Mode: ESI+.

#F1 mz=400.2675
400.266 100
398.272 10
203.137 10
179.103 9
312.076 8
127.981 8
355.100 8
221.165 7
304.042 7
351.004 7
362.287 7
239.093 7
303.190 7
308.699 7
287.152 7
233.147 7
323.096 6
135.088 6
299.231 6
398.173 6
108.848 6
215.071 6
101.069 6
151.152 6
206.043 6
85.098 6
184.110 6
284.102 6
Best ion formula, uncertain: C21H38NO6+. This scan alone may not settle the call. RT 4.5 min.

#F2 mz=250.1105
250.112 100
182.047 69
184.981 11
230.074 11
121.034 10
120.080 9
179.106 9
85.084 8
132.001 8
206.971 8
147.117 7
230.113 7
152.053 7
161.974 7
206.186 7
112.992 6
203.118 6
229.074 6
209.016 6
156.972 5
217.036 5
[M+H]+ of C11H15N5S; best candidate, uncertain: N-(3-methylbut-2-enyl)-2-methylsulfanyl-7H-purin-6-amine, CSc1nc(NCC=C(C)C)c2[nH]cnc2n1. This scan alone may not settle the call. RT 4.5 min.
Peak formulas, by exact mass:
- m/z 250.112 C11H16N5S+ precursor
- m/z 182.047 C6H8N5S+ (C5H8 lost)
- m/z 120.080 C8H10N+
Chance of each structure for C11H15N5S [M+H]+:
- N-(3-methylbut-2-enyl)-2-methylsulfanyl-7H-purin-6-amine, CSc1nc(NCC=C(C)C)c2[nH]cnc2n1: 54%
- not listed: 46%

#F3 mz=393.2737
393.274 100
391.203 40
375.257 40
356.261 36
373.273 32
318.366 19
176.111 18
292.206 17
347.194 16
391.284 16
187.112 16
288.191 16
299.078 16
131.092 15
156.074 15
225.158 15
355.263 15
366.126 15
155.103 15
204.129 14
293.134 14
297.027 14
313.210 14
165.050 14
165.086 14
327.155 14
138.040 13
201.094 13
Best ion formula, uncertain: C22H37N2O4+. This scan alone may not settle the call. Some main peaks are unassigned, so the spectrum may be mixed. RT 4.5 min.

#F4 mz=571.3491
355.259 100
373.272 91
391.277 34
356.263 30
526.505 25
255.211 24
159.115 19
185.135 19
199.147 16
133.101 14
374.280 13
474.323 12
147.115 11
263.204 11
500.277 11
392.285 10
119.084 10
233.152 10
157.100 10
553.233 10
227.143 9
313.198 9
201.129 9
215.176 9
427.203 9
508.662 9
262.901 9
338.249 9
Ion formula C30H51O10+; adduct and structure open. This scan alone may not settle the call. RT 4.5 min.

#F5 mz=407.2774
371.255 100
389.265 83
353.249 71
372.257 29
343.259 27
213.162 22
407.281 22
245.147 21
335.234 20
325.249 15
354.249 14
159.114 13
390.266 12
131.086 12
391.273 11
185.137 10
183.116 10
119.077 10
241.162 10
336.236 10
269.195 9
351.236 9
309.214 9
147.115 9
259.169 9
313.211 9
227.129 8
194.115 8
Likely 3-alpha-7-beta-12-keto, CC(CCC(=O)O)C1CCC2C3C(O)CC4CC(O)CCC4(C)C3CC(=O)C12C or a close isomer (C24H38O5, [M+H]+). RT 4.6 min.
Peak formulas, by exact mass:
- m/z 389.265 C24H37O4+ (H2O lost)
- m/z 371.255 C24H35O3+ (2 H2O lost)
- m/z 343.259 C23H35O2+ (CH2O2 + H2O lost)
- m/z 335.234 C24H31O+ (H8O4 lost)
- m/z 325.249 C23H33O+ (CH6O4 lost)
- m/z 313.211 C21H29O2+ (C3H10O3 lost)
- m/z 259.169 C17H23O2+
- m/z 213.162 C16H21+
- m/z 183.116 C14H15+
- m/z 147.115 C11H15+
- m/z 131.086 C10H11+
Chance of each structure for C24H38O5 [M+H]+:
- 3-alpha-7-beta-12-keto, CC(CCC(=O)O)C1CCC2C3C(O)CC4CC(O)CCC4(C)C3CC(=O)C12C: 18%
- CC(CCC(=O)O)C1CCC2C3C(=O)CC4CC(O)CCC4(C)C3C(O)CC12C: 9%
- 3alpha,12beta-Dihydroxy-11-oxo-5beta-cholan-24-oic Acid, CC(CCC(=O)O)C1CCC2C3CCC4CC(O)CCC4(C)C3C(=O)C(O)C12C: 8%
- CC(CCC(=O)O)C1CC(=O)C2C3CCC4CC(O)CCC4(C)C3CC(O)C12C: 3%
- not listed: 62%

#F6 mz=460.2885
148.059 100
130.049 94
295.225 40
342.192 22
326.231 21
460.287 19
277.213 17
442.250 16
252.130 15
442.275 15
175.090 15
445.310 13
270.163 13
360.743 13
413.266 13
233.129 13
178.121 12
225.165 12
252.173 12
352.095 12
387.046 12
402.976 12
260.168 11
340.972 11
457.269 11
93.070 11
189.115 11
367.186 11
Best ion formula, uncertain: C23H42NO8+. The call may need more than this one scan. RT 4.6 min.
Peak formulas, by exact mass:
- m/z 460.287 C23H42NO8+ precursor
- m/z 442.275 C23H40NO7+ (H2O lost)
- m/z 326.231 C18H32NO4+
- m/z 295.225 C18H31O3+
- m/z 277.213 C18H29O2+
- m/z 252.173 C18H22N+
- m/z 233.129 C18H17+
- m/z 178.121 C11H16NO+
- m/z 148.059 C5H10NO4+
- m/z 130.049 C5H8NO3+
- m/z 93.070 C7H9+

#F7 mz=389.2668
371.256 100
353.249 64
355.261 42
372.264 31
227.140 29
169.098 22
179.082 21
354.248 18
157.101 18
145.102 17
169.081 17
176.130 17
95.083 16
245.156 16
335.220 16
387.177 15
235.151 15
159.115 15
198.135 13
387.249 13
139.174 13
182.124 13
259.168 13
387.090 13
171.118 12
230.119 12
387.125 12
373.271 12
Ion formula C24H37O4+; adduct and structure open. RT 4.6 min.

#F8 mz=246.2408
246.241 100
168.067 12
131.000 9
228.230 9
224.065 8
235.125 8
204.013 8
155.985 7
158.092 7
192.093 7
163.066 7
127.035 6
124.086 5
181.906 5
Ion formula C14H32NO2+; adduct and structure open. This scan alone may not settle the call. RT 4.6 min.

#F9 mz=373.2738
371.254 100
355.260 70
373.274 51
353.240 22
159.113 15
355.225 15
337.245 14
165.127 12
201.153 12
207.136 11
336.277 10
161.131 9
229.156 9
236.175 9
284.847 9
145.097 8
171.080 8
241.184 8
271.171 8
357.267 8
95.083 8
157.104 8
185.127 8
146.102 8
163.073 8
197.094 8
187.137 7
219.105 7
Best ion formula, uncertain: C24H37O3+. May be an in-source fragment. Some main peaks are unassigned, so the spectrum may be mixed. RT 4.7 min.

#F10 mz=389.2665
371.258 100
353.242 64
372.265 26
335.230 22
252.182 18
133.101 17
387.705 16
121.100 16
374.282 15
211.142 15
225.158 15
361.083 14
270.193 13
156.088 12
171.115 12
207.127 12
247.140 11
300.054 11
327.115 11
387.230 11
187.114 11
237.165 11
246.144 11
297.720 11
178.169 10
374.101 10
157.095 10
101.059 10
Ion formula C24H37O4+; adduct and structure open. RT 4.7 min.

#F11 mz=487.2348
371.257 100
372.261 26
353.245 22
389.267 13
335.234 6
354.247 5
C24H39O8S+; most likely C24H38O8S as [M+H]+. No structure assigned. RT 4.7 min.
Peak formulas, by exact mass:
- m/z 389.267 C24H37O4+ (H2O4S lost)
- m/z 371.257 C21H39O3S+
- m/z 353.245 C21H37O2S+
Chance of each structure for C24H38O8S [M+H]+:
- CC(CCC(=O)O)C1CCC2C3C(OS(=O)(=O)O)CC4CC(=O)CCC4(C)C3CC(O)C12C: 32%
- CC(CCC(=O)O)C1CCC2C3C(O)CC4CC(=O)CCC4(C)C3CC(OS(=O)(=O)O)C12C (in silico): 4%
- CC(CCC(=O)O)C1CCC2C3C(O)C=C4CC(OS(=O)(=O)O)CCC4(C)C3CC(O)C12C (in silico): 3%
- not listed: 61%

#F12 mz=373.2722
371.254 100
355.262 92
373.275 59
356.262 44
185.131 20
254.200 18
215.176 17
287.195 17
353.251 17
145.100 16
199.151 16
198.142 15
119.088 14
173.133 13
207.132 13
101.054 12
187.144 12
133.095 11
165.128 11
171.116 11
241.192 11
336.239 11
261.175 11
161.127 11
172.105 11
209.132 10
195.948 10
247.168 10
Low-mass fragments fit 171.116 C13H15+, 145.100 C11H13+, 133.095 C5H13N2O2+. RT 4.7 min.

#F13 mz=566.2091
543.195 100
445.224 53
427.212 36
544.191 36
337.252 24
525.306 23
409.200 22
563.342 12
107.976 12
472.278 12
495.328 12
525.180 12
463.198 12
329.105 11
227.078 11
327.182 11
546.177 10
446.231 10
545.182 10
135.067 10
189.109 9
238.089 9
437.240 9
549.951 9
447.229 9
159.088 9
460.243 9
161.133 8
No confident match or formula. RT 4.7 min.

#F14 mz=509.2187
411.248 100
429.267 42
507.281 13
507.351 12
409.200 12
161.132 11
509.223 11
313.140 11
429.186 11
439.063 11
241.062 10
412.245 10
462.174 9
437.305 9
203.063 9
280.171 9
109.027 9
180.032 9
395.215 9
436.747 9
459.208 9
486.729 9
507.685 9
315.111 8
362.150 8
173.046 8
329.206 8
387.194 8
C24H38NaO8S+; most likely C24H38O8S as [M+Na]+. No structure assigned. This scan alone may not settle the call. RT 4.7 min.
Peak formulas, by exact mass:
- m/z 411.248 C24H36NaO4+ (H2O4S lost)
- m/z 315.111 C11H23O8S+
- m/z 161.132 C12H17+
- m/z 109.027 C6H5O2+

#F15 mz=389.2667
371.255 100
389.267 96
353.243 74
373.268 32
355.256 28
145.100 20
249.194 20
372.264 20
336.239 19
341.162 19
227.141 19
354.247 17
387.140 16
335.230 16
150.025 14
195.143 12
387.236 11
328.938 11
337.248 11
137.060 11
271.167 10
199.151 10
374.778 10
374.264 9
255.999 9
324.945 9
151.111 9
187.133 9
C24H37O4+; most likely C24H36O4 as [M+H]+. No structure assigned. RT 4.8 min.
Peak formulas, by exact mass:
- m/z 389.267 C24H37O4+ precursor
- m/z 371.255 C24H35O3+ (H2O lost)
- m/z 353.243 C24H33O2+ (2 H2O lost)
- m/z 271.167 C18H23O2+
- m/z 227.141 C16H19O+
- m/z 187.133 C10H19O3+
- m/z 151.111 C10H15O+
- m/z 145.100 C11H13+
Chance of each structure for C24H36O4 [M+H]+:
- 3,12-Diketocholanic acid, CC(CCC(=O)O)C1CCC2C3CCC4CC(=O)CCC4(C)C3CC(=O)C12C: 10%
- 3beta-Hydroxy-7-oxochol-5-en-24-oic Acid, CC(CCC(=O)O)C1CCC2C3C(=O)C=C4CC(O)CCC4(C)C3CCC12C: 4%
- 3beta-Hydroxy-11-oxo-5beta-chol-8-en-24-oic Acid, CC(CCC(=O)O)C1CCC2C3=C(C(=O)CC21C)C1(C)CCC(O)CC1CC3: 4%
- not listed: 82%

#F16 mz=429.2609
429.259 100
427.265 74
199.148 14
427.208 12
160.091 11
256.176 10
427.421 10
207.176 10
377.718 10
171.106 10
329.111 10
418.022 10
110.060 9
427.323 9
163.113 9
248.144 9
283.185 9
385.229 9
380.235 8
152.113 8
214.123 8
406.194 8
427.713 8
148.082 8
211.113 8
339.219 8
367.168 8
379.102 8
Ion formula C24H38NaO5+; adduct and structure open. Another ion of the same compound would help confirm this. RT 4.8 min.

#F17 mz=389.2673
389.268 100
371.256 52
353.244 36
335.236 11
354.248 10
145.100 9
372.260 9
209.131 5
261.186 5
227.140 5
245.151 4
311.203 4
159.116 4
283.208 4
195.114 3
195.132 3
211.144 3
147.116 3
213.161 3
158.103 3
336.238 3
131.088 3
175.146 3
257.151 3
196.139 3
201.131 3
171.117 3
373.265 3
[M+H-H2O]+ of C24H38O5; best candidate, uncertain: 7-Ketodeoxycholic acid, CC(CCC(=O)O)C1CCC2C3C(=O)CC4CC(O)CCC4(C)C3CC(O)C12C. Likely class: Steroids and steroid derivatives. RT 4.8 min.
Peak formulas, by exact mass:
- m/z 389.268 C24H37O4+ precursor
- m/z 371.256 C24H35O3+ (H2O lost)
- m/z 353.244 C24H33O2+ (2 H2O lost)
- m/z 335.236 C24H31O+ (3 H2O lost)
- m/z 257.151 C17H21O2+
- m/z 245.151 C16H21O2+
- m/z 227.140 C16H19O+
- m/z 213.161 C16H21+
- m/z 209.131 C16H17+
- m/z 195.114 C15H15+
- m/z 175.146 C13H19+
- m/z 171.117 C13H15+
- m/z 159.116 C12H15+
- m/z 147.116 C11H15+
- m/z 145.100 C11H13+
Chance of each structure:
- 7-Ketodeoxycholic acid, CC(CCC(=O)O)C1CCC2C3C(=O)CC4CC(O)CCC4(C)C3CC(O)C12C as [M+H-H2O]+: 67%
- CC(CCC(=O)O)C1CCC2C3=CCC4CC(O)CCC4(C)C3=CC(O)C21C as [M+H]+: 4%
- not listed: 29%

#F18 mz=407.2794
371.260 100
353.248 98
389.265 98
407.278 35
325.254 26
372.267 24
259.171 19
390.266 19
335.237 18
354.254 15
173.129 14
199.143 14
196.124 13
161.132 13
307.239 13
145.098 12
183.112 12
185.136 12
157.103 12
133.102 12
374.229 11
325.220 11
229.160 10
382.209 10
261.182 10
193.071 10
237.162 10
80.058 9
Ion formula C24H39O5+; adduct and structure open. RT 4.8 min.

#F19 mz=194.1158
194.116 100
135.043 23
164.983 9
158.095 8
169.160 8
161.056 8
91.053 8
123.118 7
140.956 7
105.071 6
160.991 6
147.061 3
Best ion formula, uncertain: C11H16NO2+. This scan alone may not settle the call. RT 4.8 min.

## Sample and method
Organism: Mus musculus
Instrument: maXis
Preparation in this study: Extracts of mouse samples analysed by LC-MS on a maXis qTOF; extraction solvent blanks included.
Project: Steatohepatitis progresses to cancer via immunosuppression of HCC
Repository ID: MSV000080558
